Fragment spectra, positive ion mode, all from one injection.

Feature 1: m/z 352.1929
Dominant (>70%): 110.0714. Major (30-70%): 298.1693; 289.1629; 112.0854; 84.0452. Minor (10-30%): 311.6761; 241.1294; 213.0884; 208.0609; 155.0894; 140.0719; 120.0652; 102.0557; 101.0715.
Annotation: Small ions: 140.0719 C7H10NO2+, 102.0557 C4H8NO2+, 101.0715 C4H9N2O+, 84.0452 C4H6NO+. Commonly read as 84.0452 (glutamate or glutamine fragment), though other structures fit. Retention time: 3.5 min.

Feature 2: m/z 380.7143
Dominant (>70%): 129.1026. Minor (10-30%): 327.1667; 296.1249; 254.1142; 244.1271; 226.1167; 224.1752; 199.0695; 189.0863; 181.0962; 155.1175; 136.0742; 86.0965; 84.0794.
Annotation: Small ions: 86.0965 C5H12N+, 84.0794 C5H10N+. Commonly read as 86.0965 (leucine or isoleucine immonium), 84.0794 (lysine or pipecolate immonium), though other structures fit. Retention time: 3.6 min.

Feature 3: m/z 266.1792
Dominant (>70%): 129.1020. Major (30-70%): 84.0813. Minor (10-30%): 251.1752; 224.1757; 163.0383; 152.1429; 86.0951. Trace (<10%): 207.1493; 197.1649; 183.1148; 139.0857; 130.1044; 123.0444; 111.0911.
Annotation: Small ions: 86.0951 C5H12N+. Retention time: 3.6 min.

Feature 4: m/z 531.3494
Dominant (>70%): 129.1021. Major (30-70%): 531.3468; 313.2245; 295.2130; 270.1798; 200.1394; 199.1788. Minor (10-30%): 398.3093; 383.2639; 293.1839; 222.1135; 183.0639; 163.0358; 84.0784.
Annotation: Ion formula probably C27H51N2O6S+. This spectrum alone may not be enough to confirm it. Confidence 0.67. Retention time: 3.6 min.
Peak formulas, by exact mass: 163.0358 C4H7N2O5+ | 183.0639 C9H11O4+ | 199.1788 C11H23N2O+ | 222.1135 C12H16NO3+ | 295.2130 C14H31O6+ | 398.3093 C23H44NO2S+ | 531.3468 precursor
Structure candidates for C27H47NO6S [M+NH4]+, most likely first: CC(CCC(=O)NCCS(C)(=O)=O)C1CCC2C3C(O)CC4CC(O)CCC4(C)C3CC(O)C12C 0.12 | CC(CCC(=O)NCCS(C)(=O)=O)C1CCC2C3C(O)C(O)C4CC(O)CCC4(C)C3CCC12C (in silico) 0.11 | other 0.77

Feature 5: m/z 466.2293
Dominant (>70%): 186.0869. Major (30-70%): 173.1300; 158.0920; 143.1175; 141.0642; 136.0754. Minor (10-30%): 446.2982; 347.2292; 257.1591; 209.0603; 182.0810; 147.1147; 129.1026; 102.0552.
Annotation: Small ions: 102.0552 C4H8NO2+. Retention time: 3.6 min.

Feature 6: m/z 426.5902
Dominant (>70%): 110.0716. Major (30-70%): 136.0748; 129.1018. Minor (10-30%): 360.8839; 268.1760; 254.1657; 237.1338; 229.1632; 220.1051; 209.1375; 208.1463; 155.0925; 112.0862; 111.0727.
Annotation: Unassigned. Retention time: 3.6 min.

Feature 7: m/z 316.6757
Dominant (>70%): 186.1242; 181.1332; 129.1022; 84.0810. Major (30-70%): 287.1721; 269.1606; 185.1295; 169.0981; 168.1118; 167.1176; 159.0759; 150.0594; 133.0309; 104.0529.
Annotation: Small ions: 84.0810 C5H10N+. Commonly read as 84.0810 (lysine or pipecolate immonium), though other structures fit. Retention time: 3.6 min.

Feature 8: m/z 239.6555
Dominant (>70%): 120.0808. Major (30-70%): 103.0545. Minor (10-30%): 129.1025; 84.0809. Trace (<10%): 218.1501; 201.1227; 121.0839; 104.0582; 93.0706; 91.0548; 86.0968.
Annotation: Unknown. Retention time: 3.6 min.

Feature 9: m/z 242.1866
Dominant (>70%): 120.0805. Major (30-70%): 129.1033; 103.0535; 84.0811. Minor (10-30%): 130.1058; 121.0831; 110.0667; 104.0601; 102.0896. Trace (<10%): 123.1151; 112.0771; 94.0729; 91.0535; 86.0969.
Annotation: Tentative formulas, best first: C12H24N3O2+ (score 0.34, explains 62%). Small ions: 112.0771 C6H10NO+, 86.0969 C5H12N+, 84.0811 C5H10N+. Commonly read as 84.0811 (lysine or pipecolate immonium), though other structures fit. Retention time: 3.7 min.

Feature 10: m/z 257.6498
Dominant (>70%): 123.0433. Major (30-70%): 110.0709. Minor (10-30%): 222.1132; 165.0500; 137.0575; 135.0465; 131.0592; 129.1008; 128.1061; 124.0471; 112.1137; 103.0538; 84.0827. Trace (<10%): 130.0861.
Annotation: Not annotated. Retention time: 3.7 min.

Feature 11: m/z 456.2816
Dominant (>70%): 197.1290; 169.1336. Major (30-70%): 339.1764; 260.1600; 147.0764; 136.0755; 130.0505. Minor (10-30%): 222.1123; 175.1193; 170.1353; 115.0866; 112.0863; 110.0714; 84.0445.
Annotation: Likely formula C21H37N5O6 ([M+H]+, ion C21H38N5O6+). A better scan would help confirm this. Confidence 0.92. Retention time: 3.7 min.
Peak formulas, by exact mass: 84.0445 C4H6NO+ | 110.0714 C5H8N3+ | 112.0863 C5H10N3+ | 115.0866 C5H11N2O+ | 130.0505 C5H8NO3+ | 136.0755 C8H10NO+ | 147.0764 C5H11N2O3+ | 169.1336 C9H17N2O+ | 175.1193 C6H15N4O2+ | 197.1290 C10H17N2O2+ | 222.1123 C12H16NO3+ | 260.1600 C11H22N3O4+

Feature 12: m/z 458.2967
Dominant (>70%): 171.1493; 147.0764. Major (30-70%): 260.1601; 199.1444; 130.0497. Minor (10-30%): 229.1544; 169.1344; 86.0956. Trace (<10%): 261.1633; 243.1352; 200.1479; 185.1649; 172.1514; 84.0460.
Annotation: [M+H]+ of C21H39N5O6; a weak lead is CCC(C)C(NC(=O)C(NC(=O)C(N)C(C)C)C(C)C)C(=O)NC(CCC(N)=O)C(=O)O or something close to it. Confidence 0.52. Retention time: 3.8 min.
Peak formulas, by exact mass: 86.0956 C5H12N+ | 130.0497 C5H8NO3+ | 147.0764 C5H11N2O3+ | 169.1344 C9H17N2O+ | 171.1493 C9H19N2O+ | 185.1649 C10H21N2O+ | 199.1444 C10H19N2O2+ | 229.1544 C11H21N2O3+ | 243.1352 C11H19N2O4+ | 260.1601 C11H22N3O4+
Structure candidates for C21H39N5O6 [M+H]+, most likely first: CCC(C)C(NC(=O)C(NC(=O)C(N)C(C)C)C(C)C)C(=O)NC(CCC(N)=O)C(=O)O 0.30 | CC(C)CC(NC(=O)C(NC(=O)C(N)C(C)C)C(C)C)C(=O)NC(CCC(N)=O)C(=O)O (in silico) 0.11 | other 0.59

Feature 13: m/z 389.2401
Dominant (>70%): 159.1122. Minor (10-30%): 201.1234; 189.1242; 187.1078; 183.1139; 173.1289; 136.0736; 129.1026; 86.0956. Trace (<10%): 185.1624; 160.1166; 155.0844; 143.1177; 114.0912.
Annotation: Likely formula C17H32N4O6 ([M+H]+, ion C17H33N4O6+). Confidence 0.78. Retention time: 3.8 min.
Peak formulas, by exact mass: 86.0956 C5H12N+ | 114.0912 C6H12NO+ | 143.1177 C7H15N2O+ | 155.0844 C12H11+ | 159.1122 C7H15N2O2+ | 173.1289 C8H17N2O2+ | 183.1139 C9H15N2O2+ | 187.1078 C8H15N2O3+ | 189.1242 C8H17N2O3+ | 201.1234 C9H17N2O3+
Structure candidates for C17H32N4O6 [M+H]+, most likely first: CCC(C)C(NC(=O)C(N)CO)C(=O)NC(C(=O)NC(C)C(=O)O)C(C)C 0.10 | CC(C)CC(N)C(=O)NC(CO)C(=O)NC(C(=O)NC(C)C(=O)O)C(C)C (in silico) 0.05 | CCC(C)C(N)C(=O)NC(CO)C(=O)NC(C(=O)NC(C)C(=O)O)C(C)C (in silico) 0.03 | other 0.82

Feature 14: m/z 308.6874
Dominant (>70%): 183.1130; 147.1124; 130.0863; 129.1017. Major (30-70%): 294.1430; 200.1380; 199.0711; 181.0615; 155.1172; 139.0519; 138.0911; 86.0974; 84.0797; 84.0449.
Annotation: Small ions: 86.0974 C5H12N+, 84.0797 C5H10N+, 84.0449 C4H6NO+. Commonly read as 86.0974 (leucine or isoleucine immonium), 84.0797 (lysine or pipecolate immonium), 84.0449 (glutamate or glutamine fragment), though other structures fit. Retention time: 3.8 min.

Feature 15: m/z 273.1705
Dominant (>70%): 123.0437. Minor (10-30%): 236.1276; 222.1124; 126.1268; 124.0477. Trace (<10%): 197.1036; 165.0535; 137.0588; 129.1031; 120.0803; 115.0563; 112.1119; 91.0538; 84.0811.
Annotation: Tentative formulas, best first: C15H21N4O+ (score 0.18, explains 55%). Small ions: 126.1268 C8H16N+, 112.1119 C7H14N+, 84.0811 C5H10N+. Retention time: 3.8 min.

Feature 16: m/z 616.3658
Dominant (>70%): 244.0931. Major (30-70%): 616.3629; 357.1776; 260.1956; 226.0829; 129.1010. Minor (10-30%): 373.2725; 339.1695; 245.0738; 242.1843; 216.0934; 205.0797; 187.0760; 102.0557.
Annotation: Small ions: 102.0557 C4H8NO2+. Retention time: 3.8 min.

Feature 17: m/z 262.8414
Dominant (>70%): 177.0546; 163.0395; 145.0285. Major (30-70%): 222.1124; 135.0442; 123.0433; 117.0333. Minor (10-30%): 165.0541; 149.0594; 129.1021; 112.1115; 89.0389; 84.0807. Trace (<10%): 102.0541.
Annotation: Unknown. Retention time: 3.9 min.

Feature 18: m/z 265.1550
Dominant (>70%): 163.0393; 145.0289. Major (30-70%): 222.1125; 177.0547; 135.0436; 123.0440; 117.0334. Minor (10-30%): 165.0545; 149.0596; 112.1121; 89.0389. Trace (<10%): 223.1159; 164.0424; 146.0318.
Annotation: Likely formula C14H20N2O3 ([M+H]+, ion C14H21N2O3+). Confidence 0.79. Retention time: 3.9 min.
Peak formulas, by exact mass: 89.0389 C7H5+ | 112.1121 C7H14N+ | 117.0334 C8H5O+ | 123.0440 C7H7O2+ | 135.0436 C8H7O2+ | 145.0289 C9H5O2+ | 149.0596 C9H9O2+ | 163.0393 C9H7O3+ | 165.0545 C9H9O3+ | 177.0547 C10H9O3+ | 222.1125 C12H16NO3+
Structure candidates for C14H20N2O3 [M+H]+, most likely first: N-(5-aminopentyl)-3-(3,4-dihydroxyphenyl)prop-2-enamide, NCCCCCNC(=O)C=Cc1ccc(O)c(O)c1 (in silico) 0.15 | other 0.85

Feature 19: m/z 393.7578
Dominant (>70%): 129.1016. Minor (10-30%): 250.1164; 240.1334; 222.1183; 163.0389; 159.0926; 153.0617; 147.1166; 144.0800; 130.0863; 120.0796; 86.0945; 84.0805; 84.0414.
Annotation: Small ions: 147.1166 C11H15+, 84.0805 C5H10N+. Commonly read as 84.0805 (lysine or pipecolate immonium), though other structures fit. Retention time: 3.9 min.

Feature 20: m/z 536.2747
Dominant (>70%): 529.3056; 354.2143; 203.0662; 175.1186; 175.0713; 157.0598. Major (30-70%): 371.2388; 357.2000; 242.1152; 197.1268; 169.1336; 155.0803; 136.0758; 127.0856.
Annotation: Ion formula probably C28H39N3NaO6+. Another ion of the same compound would help confirm this. Confidence 0.80. Retention time: 3.9 min.
Peak formulas, by exact mass: 127.0856 C6H11N2O+ | 136.0758 C8H10NO+ | 169.1336 C9H17N2O+ | 175.0713 C6H11N2O4+

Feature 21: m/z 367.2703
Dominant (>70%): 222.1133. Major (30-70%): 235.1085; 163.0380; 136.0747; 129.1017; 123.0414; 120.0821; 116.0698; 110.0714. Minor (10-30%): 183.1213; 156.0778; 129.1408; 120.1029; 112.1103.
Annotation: Likely formula C19H34N4O3 ([M+H]+, ion C19H35N4O3+). A better scan would help confirm this. Confidence 0.70. Retention time: 3.9 min.
Peak formulas, by exact mass: 110.0714 C5H8N3+ | 116.0698 C5H10NO2+ | 120.1029 C5H14NO2+ | 136.0747 C8H10NO+ | 163.0380 C9H7O3+ | 222.1133 C12H16NO3+
Structure candidates for C19H34N4O3 [M+H]+, most likely first: NCCCNCCCCNCCCNC(=O)CCc1ccc(O)c(O)c1 0.24 | other 0.76

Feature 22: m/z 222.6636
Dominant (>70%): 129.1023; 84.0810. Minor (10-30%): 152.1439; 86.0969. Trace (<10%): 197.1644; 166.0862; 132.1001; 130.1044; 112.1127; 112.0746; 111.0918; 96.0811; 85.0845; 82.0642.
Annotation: No annotation. Retention time: 3.9 min.

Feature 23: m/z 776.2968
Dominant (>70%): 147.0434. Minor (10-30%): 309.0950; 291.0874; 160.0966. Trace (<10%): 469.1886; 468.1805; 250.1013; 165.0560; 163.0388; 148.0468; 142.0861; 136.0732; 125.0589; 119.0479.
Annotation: Likely formula C34H49NO19 ([M+H]+, ion C34H50NO19+). Confidence 0.81. Retention time: 3.9 min.
Peak formulas, by exact mass: 119.0479 C8H7O+ | 125.0589 C7H9O2+ | 142.0861 C7H12NO2+ | 147.0434 C9H7O2+ | 160.0966 C7H14NO3+ | 163.0388 C9H7O3+ | 165.0560 C9H9O3+ | 291.0874 C15H15O6+ | 309.0950 C15H17O7+ | 469.1886 C19H33O13+

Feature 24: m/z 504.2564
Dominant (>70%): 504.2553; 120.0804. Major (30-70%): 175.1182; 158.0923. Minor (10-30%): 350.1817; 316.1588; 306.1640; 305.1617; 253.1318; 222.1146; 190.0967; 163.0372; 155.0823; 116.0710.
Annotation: Likely formula C23H33N7O6 ([M+H]+, ion C23H34N7O6+). A better scan would help confirm this. Confidence 0.86. Retention time: 4.0 min.
Peak formulas, by exact mass: 116.0710 C5H10NO2+ | 155.0823 C7H11N2O2+ | 158.0923 C6H12N3O2+ | 175.1182 C6H15N4O2+ | 190.0967 C10H12N3O+ | 305.1617 C15H21N4O3+ | 306.1640 C12H24N3O6+ | 316.1588 C12H22N5O5+ | 350.1817 C16H24N5O4+ | 504.2553 precursor
Structure candidates for C23H33N7O6 [M+H]+, most likely first: CC(NC(=O)C1CCC(=O)N1)C(=O)NC(Cc1ccccc1)C(=O)NC(CCCNC(=N)N)C(=O)O (in silico) 0.17 | other 0.83

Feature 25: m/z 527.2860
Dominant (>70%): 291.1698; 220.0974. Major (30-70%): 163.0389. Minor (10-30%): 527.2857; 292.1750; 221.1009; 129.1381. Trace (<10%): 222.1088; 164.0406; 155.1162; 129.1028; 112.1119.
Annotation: [M+H]+ of C28H38N4O6; best candidate, uncertain: O=C(C=Cc1ccc(O)c(O)c1)NCCCNCCCCNCCCNC(=O)C=Cc1ccc(O)c(O)c1. Class: Cinnamic acids and derivatives. Confidence 0.64. Retention time: 4.0 min.
Peak formulas, by exact mass: 112.1119 C7H14N+ | 129.1381 C7H17N2+ | 163.0389 C9H7O3+ | 220.0974 C12H14NO3+ | 222.1088 C7H16N3O5+ | 291.1698 C16H23N2O3+ | 527.2857 precursor
Structure candidates for C28H38N4O6 [M+H]+, most likely first: O=C(C=Cc1ccc(O)c(O)c1)NCCCNCCCCNCCCNC(=O)C=Cc1ccc(O)c(O)c1 0.64 | NCCCNCCCCN(CCCNC(=O)C=Cc1ccc(O)c(O)c1)C(=O)C=Cc1ccc(O)c(O)c1 0.04 | NCCCN(CCCCN(CCCN)C(=O)C=Cc1ccc(O)c(O)c1)C(=O)C=Cc1ccc(O)c(O)c1 0.04 | other 0.28

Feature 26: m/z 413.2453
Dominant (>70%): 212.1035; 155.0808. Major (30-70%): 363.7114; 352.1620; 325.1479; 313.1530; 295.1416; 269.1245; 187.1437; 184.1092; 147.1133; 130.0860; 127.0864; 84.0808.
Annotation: Small ions: 84.0808 C5H10N+. Commonly read as 84.0808 (lysine or pipecolate immonium), though other structures fit. Retention time: 4.0 min.

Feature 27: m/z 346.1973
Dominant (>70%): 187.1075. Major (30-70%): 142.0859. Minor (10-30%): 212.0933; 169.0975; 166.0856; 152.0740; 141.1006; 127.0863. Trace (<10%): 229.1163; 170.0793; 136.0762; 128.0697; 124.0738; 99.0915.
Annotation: Ion formula probably C15H28N3O6+. Confidence 0.53. Retention time: 4.0 min.
Peak formulas, by exact mass: 99.0915 C5H11N2+ | 127.0863 C6H11N2O+ | 128.0697 C6H10NO2+ | 136.0762 C8H10NO+ | 142.0859 C7H12NO2+ | 166.0856 C9H12NO2+ | 169.0975 C8H13N2O2+ | 187.1075 C8H15N2O3+ | 212.0933 C10H14NO4+ | 229.1163 C10H17N2O4+
Structure candidates for C15H27N3O6 [M+H]+, most likely first: Asp-Val-Leu, CC(C)CC(NC(=O)C(NC(=O)C(N)CC(=O)O)C(C)C)C(=O)O 0.15 | Asp-Val-Ile, CCC(C)C(NC(=O)C(NC(=O)C(N)CC(=O)O)C(C)C)C(=O)O 0.05 | other 0.80

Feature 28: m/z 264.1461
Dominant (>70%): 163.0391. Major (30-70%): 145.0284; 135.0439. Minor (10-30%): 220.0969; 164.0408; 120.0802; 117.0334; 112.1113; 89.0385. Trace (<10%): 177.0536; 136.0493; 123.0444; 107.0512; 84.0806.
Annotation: Small ions: 112.1113 C7H14N+, 89.0385 C7H5+, 84.0806 C5H10N+. Retention time: 4.0 min.

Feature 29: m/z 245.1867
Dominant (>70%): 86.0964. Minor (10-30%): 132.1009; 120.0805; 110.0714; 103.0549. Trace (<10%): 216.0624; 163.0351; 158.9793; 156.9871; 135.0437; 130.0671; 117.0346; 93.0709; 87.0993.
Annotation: Likely formula C12H24N2O3 ([M+H]+, ion C12H25N2O3+). Class: Carboxylic acids and derivatives. Confidence 0.90. Retention time: 4.1 min.
Peak formulas, by exact mass: 86.0964 C5H12N+ | 93.0709 C7H9+ | 103.0549 C8H7+ | 117.0346 C8H5O+ | 132.1009 C6H14NO2+
Structure candidates for C12H24N2O3 [M+H]+, most likely first: Leucylleucine, CC(C)CC(N)C(=O)NC(CC(C)C)C(=O)O 0.10 | H-Leu-Ile-OH, CCC(C)C(NC(=O)C(N)CC(C)C)C(=O)O 0.06 | other 0.84

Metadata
Source: Solanum tuberosum
Instrument: maXis Impact
Treatment: Baked
Flesh color: White
Material: potato tuber
Method: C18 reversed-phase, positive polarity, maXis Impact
Strain: Atlantic
Project: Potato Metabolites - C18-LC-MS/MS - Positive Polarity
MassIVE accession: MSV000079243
